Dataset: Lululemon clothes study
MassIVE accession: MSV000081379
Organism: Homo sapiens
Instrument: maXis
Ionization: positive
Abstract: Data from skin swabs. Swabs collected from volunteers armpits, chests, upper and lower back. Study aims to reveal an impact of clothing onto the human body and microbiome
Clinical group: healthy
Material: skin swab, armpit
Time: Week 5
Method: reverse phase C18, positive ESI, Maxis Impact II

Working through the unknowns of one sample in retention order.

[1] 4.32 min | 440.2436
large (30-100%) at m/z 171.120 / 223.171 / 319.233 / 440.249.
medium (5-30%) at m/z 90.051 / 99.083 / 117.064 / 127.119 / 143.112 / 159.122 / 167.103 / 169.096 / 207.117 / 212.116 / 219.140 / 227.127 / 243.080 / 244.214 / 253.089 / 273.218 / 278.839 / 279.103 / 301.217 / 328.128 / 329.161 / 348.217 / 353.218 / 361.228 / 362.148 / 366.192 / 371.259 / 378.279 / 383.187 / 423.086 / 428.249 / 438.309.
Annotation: Tentative composition C23H38NO5S+. This scan alone may not settle the call. Estimated probability 0.82.
Structure candidates for C23H37NO5S [M+H]+, most likely first: 14,15-LTE4 (LMFA03020033), CCCCCC(O)C(C=CC=CC=CCC=CCCCC(=O)O)SCC(N)C(=O)O: 22% | something else: 78%
Peak formulas, by exact mass: m/z 159.122 C9H19S+ | m/z 171.120 C10H19S+ | m/z 207.117 C16H15+ | m/z 223.171 C14H23O2+ | m/z 227.127 C12H19O4+ | m/z 253.089 C13H17O3S+ | m/z 279.103 C15H19O3S+ | m/z 329.161 C20H25O2S+ | m/z 383.187 C20H31O5S+ (loss of C3H7N) | m/z 440.249 C23H38NO5S+ precursor

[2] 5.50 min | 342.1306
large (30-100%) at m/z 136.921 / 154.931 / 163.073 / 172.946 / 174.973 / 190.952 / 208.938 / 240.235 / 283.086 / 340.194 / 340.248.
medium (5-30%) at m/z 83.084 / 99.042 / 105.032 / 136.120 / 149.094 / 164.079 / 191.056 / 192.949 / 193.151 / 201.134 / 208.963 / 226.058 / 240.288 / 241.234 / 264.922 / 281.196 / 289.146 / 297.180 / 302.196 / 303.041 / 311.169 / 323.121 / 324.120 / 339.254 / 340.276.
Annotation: Neutral losses: H2O to 324.120. Low-mass fragments fit 83.084 C6H11+. No confident formula. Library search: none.

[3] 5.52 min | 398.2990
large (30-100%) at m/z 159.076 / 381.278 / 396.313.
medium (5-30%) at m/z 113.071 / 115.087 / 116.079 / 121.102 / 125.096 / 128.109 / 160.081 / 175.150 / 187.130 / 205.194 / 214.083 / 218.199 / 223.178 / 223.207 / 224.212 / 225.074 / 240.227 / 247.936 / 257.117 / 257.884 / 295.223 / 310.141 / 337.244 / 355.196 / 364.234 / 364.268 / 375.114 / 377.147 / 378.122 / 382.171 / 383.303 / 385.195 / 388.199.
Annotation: Tentative composition C21H40N3O4+.

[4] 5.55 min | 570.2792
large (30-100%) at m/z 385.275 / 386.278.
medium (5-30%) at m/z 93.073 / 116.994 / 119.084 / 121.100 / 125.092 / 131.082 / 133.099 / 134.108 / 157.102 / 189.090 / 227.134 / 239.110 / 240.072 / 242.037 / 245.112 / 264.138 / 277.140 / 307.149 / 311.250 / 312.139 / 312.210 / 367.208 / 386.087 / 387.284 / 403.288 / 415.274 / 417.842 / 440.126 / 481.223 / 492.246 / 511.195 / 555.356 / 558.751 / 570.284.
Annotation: Tentatively the lipid LPS 22:6 (C28H44NO9P, [M+H]+). This scan alone may not settle the call. Estimated probability 0.65.
Peak formulas, by exact mass: m/z 119.084 C9H11+ | m/z 121.100 C9H13+ | m/z 157.102 C12H13+ | m/z 189.090 C12H13O2+ | m/z 245.112 C8H22O6P+ | m/z 403.288 C25H39O4+ | m/z 492.246 C26H39NO6P+ (loss of C2H6O3) | m/z 570.284 C28H45NO9P+ precursor

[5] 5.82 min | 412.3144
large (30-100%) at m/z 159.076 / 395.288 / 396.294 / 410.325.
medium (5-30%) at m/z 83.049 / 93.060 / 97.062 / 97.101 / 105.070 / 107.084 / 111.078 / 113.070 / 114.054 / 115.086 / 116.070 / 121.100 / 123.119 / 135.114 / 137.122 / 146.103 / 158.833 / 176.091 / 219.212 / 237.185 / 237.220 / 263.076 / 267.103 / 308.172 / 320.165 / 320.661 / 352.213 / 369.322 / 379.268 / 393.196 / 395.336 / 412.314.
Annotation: Tentatively the lipid FA 16:1 amide of citrulline (C22H41N3O4, [M+H]+). Estimated probability 0.58.
Peak formulas, by exact mass: m/z 83.049 C5H7O+ | m/z 97.101 C7H13+ | m/z 105.070 C8H9+ | m/z 107.084 C8H11+ | m/z 113.070 C5H9N2O+ | m/z 114.054 C5H8NO2+ | m/z 115.086 C5H11N2O+ | m/z 116.070 C5H10NO2+ | m/z 121.100 C9H13+ | m/z 123.119 C9H15+ | m/z 135.114 C5H15N2O2+ | m/z 159.076 C6H11N2O3+ | m/z 176.091 C7H14NO4+ | m/z 219.212 C16H27+ | m/z 237.185 C15H25O2+ | m/z 237.220 C16H29O+ | m/z 395.288 C22H39N2O4+ (loss of NH3) | m/z 412.314 C22H42N3O4+ precursor

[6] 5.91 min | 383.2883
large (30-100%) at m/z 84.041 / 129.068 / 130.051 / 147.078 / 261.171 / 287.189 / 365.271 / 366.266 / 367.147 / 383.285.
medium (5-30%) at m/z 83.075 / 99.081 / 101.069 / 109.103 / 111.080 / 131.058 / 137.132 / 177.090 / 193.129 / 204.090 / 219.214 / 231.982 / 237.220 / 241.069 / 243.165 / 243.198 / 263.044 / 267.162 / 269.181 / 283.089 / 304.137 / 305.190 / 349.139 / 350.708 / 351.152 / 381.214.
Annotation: Low-mass fragments fit 109.103 C8H13+, 101.069 C4H9N2O+. No confident formula. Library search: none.

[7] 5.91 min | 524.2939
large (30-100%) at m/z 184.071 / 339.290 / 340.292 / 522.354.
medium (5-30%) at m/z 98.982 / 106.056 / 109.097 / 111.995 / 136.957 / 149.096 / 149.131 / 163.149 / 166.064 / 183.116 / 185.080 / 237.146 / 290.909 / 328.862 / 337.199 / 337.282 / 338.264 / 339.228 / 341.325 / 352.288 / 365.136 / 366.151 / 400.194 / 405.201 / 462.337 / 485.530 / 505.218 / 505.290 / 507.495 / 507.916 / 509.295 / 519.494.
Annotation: Tentatively the lipid LPS 18:1 (C24H46NO9P, [M+H]+). This scan alone may not settle the call. Estimated probability 0.64.
Peak formulas, by exact mass: m/z 149.096 C10H13O+ | m/z 149.131 C11H17+ | m/z 163.149 C12H19+ | m/z 185.080 C9H13O4+ | m/z 237.146 C14H21O3+ | m/z 339.228 C16H36O5P+ | m/z 339.290 C21H39O3+ | m/z 352.288 C21H38NO3+ | m/z 365.136 C15H26O8P+ | m/z 405.201 C19H34O7P+

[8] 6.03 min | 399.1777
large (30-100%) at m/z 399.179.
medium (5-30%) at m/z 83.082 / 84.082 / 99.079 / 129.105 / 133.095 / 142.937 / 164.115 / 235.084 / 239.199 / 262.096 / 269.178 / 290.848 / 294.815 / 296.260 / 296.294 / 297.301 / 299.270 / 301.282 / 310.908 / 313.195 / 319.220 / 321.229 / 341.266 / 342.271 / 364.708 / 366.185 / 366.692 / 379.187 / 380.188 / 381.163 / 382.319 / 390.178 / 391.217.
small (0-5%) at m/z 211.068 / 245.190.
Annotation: Neutral losses: SO3 to 319.220. Low-mass fragments fit 84.082 C5H10N+. No confident formula. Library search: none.
